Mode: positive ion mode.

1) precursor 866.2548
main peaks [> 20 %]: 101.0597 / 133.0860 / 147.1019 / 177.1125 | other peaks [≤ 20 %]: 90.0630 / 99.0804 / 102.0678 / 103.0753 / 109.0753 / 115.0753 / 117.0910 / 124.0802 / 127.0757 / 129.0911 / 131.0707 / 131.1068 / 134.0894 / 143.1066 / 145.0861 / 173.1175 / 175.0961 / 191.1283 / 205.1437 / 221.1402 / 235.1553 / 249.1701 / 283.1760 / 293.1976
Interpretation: Low-mass fragments fit 147.1019 C7H15O3+, 129.0911 C7H13O2+, 117.0910 C6H13O2+, 103.0753 C5H11O2+, 101.0597 C5H9O2+. RT 9.8 min.

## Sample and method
Source: Escherichia coli
MS platform: Orbitrap ID-X
Study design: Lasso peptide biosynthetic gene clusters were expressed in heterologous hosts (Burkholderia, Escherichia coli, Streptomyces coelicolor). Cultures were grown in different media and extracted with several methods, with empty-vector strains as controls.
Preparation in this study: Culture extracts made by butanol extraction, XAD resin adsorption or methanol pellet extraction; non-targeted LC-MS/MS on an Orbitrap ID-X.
Method: Orbitrap ID-X LC-MS/MS
Extract: XAD resin
Data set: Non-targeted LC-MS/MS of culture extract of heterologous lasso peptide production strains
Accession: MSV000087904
